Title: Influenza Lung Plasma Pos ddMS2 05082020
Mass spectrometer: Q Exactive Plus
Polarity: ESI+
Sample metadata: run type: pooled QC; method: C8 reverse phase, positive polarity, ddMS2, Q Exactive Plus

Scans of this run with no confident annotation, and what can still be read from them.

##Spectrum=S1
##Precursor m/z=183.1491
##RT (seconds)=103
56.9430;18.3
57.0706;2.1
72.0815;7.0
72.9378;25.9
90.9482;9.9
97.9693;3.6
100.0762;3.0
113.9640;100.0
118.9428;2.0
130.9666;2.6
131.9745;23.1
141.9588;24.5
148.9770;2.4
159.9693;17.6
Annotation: Likely inorganic or metal-containing ion.

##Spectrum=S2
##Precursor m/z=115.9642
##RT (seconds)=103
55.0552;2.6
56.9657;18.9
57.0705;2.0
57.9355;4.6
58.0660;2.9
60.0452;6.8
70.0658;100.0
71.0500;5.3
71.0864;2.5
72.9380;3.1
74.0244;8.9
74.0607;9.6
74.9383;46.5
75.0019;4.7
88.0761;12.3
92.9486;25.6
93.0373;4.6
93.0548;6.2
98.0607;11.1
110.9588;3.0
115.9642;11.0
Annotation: Likely nickel adduct ion: NiC2H4NO+.

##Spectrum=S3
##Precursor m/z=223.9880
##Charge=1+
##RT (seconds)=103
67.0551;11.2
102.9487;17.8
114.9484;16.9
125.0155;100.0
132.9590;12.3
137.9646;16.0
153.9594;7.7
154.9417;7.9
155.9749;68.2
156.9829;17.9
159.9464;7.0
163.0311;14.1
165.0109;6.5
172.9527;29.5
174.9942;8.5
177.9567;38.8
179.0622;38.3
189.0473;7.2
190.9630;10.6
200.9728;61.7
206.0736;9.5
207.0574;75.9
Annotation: Likely inorganic or metal-containing ion. A better scan would help confirm this.

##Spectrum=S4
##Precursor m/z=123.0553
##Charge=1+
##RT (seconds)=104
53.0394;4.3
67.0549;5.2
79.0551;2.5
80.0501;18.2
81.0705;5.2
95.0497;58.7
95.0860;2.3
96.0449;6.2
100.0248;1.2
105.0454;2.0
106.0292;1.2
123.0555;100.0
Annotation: Ion formula C6H7N2O+; adduct and structure open.

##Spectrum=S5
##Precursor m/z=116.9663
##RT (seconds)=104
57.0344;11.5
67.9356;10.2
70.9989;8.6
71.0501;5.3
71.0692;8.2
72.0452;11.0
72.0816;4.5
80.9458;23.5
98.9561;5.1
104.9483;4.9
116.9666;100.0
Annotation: Neutral losses: H2O to 98.9561, 2 H2O to 80.9458.

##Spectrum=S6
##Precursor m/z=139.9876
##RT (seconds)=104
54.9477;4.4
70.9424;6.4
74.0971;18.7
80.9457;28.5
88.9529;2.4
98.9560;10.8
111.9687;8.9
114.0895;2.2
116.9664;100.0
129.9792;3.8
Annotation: Likely inorganic or metal-containing ion.

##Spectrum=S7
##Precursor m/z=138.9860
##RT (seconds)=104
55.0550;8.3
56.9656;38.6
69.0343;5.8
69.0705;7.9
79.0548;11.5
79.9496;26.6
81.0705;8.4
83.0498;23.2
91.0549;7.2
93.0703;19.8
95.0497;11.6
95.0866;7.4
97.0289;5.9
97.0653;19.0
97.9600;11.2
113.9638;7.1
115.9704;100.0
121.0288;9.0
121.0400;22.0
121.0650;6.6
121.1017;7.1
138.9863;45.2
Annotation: Unknown.

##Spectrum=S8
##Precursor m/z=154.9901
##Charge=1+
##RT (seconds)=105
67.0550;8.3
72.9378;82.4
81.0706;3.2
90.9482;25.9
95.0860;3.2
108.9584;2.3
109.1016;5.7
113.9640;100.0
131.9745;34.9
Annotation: Likely inorganic or metal-containing ion.
